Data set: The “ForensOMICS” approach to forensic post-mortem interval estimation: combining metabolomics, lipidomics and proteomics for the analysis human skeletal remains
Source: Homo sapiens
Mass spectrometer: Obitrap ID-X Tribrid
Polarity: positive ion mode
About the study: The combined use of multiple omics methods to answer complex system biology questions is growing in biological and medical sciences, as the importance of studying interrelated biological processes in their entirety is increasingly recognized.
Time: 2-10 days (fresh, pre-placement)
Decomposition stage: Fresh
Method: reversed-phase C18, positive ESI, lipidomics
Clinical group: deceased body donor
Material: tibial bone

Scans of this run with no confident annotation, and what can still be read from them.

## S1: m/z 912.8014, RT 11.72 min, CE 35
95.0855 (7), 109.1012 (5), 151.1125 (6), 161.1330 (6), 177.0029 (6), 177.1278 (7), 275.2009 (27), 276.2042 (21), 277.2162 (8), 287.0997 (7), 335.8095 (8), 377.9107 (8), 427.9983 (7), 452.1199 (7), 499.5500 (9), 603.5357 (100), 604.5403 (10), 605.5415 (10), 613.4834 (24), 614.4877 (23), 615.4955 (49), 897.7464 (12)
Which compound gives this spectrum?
Ion formula probably C58H106NO6+. The spectrum may be mixed.
Peak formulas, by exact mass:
m/z 95.0855 C7H11+
m/z 109.1012 C8H13+
m/z 151.1125 C10H15O+
m/z 161.1330 C12H17+
m/z 177.1278 C12H17O+
m/z 275.2009 C18H27O2+
m/z 277.2162 C18H29O2+
m/z 603.5357 C39H71O4+
m/z 613.4834 C39H65O5+

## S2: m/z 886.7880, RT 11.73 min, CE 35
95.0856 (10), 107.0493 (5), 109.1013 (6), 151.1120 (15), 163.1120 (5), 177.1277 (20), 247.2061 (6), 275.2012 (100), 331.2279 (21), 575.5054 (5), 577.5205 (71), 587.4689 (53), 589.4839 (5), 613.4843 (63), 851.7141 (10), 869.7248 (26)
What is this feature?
Ion formula probably C56H104NO6+. The spectrum may be mixed.
Peak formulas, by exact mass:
m/z 95.0856 C7H11+
m/z 107.0493 C7H7O+
m/z 109.1013 C8H13+
m/z 151.1120 C10H15O+
m/z 163.1120 C11H15O+
m/z 177.1277 C12H17O+
m/z 247.2061 C17H27O+
m/z 275.2012 C18H27O2+
m/z 331.2279 C21H31O3+
m/z 575.5054 C37H67O4+
m/z 577.5205 C37H69O4+
m/z 587.4689 C37H63O5+
m/z 589.4839 C37H65O5+

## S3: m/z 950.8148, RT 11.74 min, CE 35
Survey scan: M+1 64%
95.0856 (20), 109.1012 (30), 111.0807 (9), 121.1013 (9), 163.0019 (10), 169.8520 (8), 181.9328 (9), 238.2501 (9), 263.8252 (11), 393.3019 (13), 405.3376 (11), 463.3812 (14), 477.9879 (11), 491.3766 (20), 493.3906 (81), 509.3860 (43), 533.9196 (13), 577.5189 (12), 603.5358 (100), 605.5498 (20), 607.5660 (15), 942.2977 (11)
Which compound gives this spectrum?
Ion formula C61H108NO6+; adduct and structure open. This scan alone may not settle the call.
Peak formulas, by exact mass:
m/z 95.0856 C7H11+
m/z 109.1012 C8H13+
m/z 111.0807 C7H11O+
m/z 121.1013 C9H13+
m/z 393.3019 C27H39NO+•
m/z 405.3376 C26H45O3+
m/z 463.3812 C32H49NO+•
m/z 491.3766 C33H49NO2+•
m/z 493.3906 C30H53O5+
m/z 577.5189 C37H69O4+
m/z 603.5358 C39H71O4+
m/z 605.5498 C39H73O4+
m/z 607.5660 C39H75O4+

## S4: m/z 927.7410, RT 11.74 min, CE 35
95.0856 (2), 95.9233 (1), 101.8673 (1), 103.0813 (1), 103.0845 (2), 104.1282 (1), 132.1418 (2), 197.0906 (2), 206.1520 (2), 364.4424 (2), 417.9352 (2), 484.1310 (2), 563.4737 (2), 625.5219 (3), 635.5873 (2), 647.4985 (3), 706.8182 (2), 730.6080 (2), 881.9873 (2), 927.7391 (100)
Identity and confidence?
Ion formula C59H100NaO6+; adduct and structure open. This scan alone may not settle the call. The spectrum may be mixed.

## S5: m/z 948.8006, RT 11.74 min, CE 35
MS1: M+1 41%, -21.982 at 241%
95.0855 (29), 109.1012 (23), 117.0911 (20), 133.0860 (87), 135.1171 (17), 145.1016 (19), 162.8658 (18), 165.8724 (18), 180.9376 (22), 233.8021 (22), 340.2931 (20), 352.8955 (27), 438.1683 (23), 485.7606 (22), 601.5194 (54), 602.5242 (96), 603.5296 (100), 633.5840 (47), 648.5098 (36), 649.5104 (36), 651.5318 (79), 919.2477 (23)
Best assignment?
Ion formula C61H106NO6+; adduct and structure open. This scan alone may not settle the call.

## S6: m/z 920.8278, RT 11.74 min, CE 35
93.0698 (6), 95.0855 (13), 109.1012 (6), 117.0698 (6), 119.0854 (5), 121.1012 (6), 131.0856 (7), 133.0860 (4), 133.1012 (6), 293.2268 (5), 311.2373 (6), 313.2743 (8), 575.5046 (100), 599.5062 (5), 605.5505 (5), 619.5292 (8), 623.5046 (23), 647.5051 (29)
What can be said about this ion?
Likely formula C57H106O7 ([M+NH4]+, ion C57H110NO7+). Likely class: Glycerolipids. The spectrum may be mixed.
Peak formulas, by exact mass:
m/z 93.0698 C7H9+
m/z 95.0855 C7H11+
m/z 109.1012 C8H13+
m/z 117.0698 C9H9+
m/z 119.0854 C9H11+
m/z 121.1012 C9H13+
m/z 131.0856 C10H11+
m/z 293.2268 C22H29+
m/z 311.2373 C22H31O+
m/z 313.2743 C19H37O3+
m/z 575.5046 C37H67O4+
m/z 605.5505 C39H73O4+
m/z 619.5292 C39H71O5+

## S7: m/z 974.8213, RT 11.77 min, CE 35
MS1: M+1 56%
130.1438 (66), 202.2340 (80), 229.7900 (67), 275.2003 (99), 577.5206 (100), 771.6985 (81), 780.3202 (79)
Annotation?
Ion formula probably C63H108NO6+. This scan alone may not settle the call. Much of the strong signal is not assigned to this ion.

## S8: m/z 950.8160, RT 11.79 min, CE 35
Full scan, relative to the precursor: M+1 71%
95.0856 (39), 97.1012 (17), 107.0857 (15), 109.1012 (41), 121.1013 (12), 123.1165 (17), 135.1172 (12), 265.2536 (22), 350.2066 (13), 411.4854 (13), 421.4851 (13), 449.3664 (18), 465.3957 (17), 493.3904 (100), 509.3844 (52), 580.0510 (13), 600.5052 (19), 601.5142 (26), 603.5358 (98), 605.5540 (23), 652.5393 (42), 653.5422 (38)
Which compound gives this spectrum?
Ion formula C61H108NO6+; adduct and structure open. This scan alone may not settle the call.
Peak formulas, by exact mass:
m/z 95.0856 C7H11+
m/z 97.1012 C7H13+
m/z 107.0857 C8H11+
m/z 109.1012 C8H13+
m/z 121.1013 C9H13+
m/z 123.1165 C9H15+
m/z 135.1172 C10H15+
m/z 265.2536 C18H33O+
m/z 449.3664 C31H47NO+•
m/z 465.3957 C29H53O4+
m/z 493.3904 C30H53O5+
m/z 509.3844 C30H53O6+
m/z 603.5358 C39H71O4+
m/z 605.5540 C42H71NO+•

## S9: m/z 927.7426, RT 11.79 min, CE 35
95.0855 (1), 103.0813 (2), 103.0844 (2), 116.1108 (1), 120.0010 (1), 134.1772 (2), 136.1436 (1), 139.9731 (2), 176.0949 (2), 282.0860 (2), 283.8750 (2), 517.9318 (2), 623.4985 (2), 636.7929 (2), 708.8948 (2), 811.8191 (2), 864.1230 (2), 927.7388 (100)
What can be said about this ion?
Ion formula C59H100NaO6+; adduct and structure open. This scan alone may not settle the call. The spectrum may be mixed.

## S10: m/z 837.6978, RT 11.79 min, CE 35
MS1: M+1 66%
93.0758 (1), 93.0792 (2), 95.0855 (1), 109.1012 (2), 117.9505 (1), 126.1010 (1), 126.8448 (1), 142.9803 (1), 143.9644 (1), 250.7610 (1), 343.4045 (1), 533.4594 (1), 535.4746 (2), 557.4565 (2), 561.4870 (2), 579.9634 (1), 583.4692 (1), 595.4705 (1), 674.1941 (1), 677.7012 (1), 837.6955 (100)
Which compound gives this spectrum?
Ion formula C52H94NaO6+; adduct and structure open. This scan alone may not settle the call.

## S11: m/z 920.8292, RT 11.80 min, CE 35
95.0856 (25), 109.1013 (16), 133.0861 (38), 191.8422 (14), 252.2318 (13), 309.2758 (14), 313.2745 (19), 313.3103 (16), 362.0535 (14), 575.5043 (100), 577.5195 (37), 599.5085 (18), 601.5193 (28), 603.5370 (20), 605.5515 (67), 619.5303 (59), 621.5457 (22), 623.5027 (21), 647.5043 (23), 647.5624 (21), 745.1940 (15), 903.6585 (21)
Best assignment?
Ion formula probably C57H110NO7+. The spectrum may be mixed.
Peak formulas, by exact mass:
m/z 95.0856 C7H11+
m/z 109.1013 C8H13+
m/z 252.2318 C16H30NO+
m/z 313.2745 C19H37O3+
m/z 313.3103 C20H41O2+
m/z 575.5043 C37H67O4+
m/z 577.5195 C37H69O4+
m/z 603.5370 C39H71O4+
m/z 605.5515 C39H73O4+
m/z 619.5303 C39H71O5+
m/z 621.5457 C39H73O5+
m/z 647.5624 C41H75O5+

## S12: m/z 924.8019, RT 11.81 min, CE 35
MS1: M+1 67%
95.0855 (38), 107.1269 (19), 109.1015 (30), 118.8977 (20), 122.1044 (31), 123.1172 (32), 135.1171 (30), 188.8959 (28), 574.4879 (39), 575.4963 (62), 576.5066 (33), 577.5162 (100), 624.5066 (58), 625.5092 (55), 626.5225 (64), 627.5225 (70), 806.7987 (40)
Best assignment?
Ion formula C59H106NO6+; adduct and structure open.

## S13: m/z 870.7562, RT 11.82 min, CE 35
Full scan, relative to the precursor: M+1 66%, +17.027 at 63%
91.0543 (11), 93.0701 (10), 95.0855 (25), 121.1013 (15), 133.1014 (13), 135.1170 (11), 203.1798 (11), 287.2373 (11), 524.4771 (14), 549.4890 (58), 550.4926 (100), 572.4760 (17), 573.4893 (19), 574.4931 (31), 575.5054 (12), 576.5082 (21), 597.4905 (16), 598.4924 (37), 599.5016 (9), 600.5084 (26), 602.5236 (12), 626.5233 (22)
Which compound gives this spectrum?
Ion formula C55H100NO6+; adduct and structure open.

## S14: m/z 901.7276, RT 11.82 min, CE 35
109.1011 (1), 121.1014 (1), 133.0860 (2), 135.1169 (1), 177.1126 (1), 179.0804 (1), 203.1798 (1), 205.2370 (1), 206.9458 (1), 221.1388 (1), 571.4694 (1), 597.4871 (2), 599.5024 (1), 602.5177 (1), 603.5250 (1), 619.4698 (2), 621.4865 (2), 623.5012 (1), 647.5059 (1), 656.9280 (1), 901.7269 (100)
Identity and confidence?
Ion formula probably C57H98NaO6+. This scan alone may not settle the call. The spectrum may be mixed.
Peak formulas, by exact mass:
m/z 109.1011 C8H13+
m/z 121.1014 C9H13+
m/z 135.1169 C10H15+
m/z 203.1798 C15H23+
m/z 571.4694 C35H64NaO4+
m/z 619.4698 C39H64NaO4+
m/z 623.5012 C39H68NaO4+
m/z 647.5059 C43H67O4+
m/z 901.7269 C57H98NaO6+ precursor

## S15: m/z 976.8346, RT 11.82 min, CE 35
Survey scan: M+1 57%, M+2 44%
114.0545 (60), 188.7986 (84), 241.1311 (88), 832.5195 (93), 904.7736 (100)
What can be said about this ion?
Ion formula probably C63H110NO6+. Likely class: Glycerolipids.
Peak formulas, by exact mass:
m/z 241.1311 C12H19NO4+•
m/z 904.7736 C59H102NO5+ (C4H8O lost)

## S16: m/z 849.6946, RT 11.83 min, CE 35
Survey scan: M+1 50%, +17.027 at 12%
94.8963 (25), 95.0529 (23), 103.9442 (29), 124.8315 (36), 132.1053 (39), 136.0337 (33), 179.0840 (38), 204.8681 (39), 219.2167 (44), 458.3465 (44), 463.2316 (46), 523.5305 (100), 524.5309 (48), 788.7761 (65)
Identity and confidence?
Ion formula probably C55H93O6+. This scan alone may not settle the call. Much of the strong signal is not assigned to this ion.

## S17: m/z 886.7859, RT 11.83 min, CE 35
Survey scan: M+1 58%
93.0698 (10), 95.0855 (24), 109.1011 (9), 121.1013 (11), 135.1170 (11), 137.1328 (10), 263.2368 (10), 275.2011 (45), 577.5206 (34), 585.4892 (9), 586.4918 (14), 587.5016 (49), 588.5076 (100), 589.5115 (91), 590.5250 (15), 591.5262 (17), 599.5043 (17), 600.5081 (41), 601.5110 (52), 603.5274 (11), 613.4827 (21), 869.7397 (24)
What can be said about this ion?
Ion formula C56H104NO6+; adduct and structure open.

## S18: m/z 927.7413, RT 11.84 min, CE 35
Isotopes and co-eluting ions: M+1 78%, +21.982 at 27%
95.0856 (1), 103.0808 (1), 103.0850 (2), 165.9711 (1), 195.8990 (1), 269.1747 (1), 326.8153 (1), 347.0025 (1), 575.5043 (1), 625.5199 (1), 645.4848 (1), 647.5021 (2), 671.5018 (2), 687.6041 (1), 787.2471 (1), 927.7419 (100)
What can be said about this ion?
Likely formula C59H100O6 ([M+Na]+, ion C59H100NaO6+). Likely class: Glycerolipids. This scan alone may not settle the call.
Peak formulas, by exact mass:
m/z 95.0856 C7H11+
m/z 269.1747 C15H25O4+
m/z 575.5043 C37H67O4+
m/z 625.5199 C41H69O4+
m/z 645.4848 C41H66NaO4+
m/z 671.5018 C43H68NaO4+
m/z 687.6041 C46H80NaO2+
m/z 927.7419 C59H100NaO6+ precursor

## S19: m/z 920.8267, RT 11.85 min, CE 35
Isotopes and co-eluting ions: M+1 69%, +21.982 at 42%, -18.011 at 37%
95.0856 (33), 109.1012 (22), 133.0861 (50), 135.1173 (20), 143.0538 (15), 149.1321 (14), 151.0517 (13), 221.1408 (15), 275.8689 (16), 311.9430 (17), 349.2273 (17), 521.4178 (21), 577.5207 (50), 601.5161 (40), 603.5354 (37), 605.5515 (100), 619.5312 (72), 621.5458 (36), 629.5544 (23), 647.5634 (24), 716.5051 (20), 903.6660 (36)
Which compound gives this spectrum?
Ion formula probably C57H110NO7+.
Peak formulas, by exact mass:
m/z 95.0856 C7H11+
m/z 109.1012 C8H13+
m/z 135.1173 C10H15+
m/z 149.1321 C11H17+
m/z 577.5207 C37H69O4+
m/z 603.5354 C39H71O4+
m/z 605.5515 C39H73O4+
m/z 619.5312 C39H71O5+
m/z 621.5458 C39H73O5+
m/z 647.5634 C41H75O5+

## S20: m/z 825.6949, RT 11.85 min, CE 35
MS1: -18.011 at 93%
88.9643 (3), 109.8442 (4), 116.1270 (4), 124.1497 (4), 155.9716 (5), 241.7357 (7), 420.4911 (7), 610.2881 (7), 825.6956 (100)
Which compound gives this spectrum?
Ion formula C51H94NaO6+; adduct and structure open. This ion alone may not settle the call.

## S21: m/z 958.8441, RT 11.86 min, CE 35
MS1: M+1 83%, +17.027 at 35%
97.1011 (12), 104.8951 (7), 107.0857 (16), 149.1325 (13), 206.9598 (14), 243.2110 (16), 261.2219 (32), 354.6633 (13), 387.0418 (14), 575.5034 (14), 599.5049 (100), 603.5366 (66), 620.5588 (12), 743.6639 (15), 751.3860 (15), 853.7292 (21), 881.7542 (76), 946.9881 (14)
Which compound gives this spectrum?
By mass alone: 149.1325 C11H17+, 107.0857 C8H11+, 97.1011 C7H13+. No formula scored well. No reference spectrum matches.

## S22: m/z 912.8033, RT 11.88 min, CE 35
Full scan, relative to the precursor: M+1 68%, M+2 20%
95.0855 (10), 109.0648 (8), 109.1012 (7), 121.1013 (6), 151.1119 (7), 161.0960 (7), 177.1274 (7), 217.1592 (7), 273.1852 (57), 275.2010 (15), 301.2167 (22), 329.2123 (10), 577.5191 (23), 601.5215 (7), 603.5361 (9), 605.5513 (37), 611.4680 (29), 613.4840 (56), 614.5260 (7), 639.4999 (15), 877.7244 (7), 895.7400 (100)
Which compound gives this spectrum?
Ion formula probably C58H106NO6+.
Peak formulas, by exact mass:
m/z 95.0855 C7H11+
m/z 109.0648 C7H9O+
m/z 109.1012 C8H13+
m/z 121.1013 C9H13+
m/z 151.1119 C10H15O+
m/z 161.0960 C11H13O+
m/z 177.1274 C12H17O+
m/z 217.1592 C15H21O+
m/z 273.1852 C18H25O2+
m/z 275.2010 C18H27O2+
m/z 301.2167 C20H29O2+
m/z 329.2123 C21H29O3+
m/z 577.5191 C37H69O4+
m/z 601.5215 C39H69O4+
m/z 603.5361 C39H71O4+
m/z 605.5513 C39H73O4+
m/z 613.4840 C39H65O5+
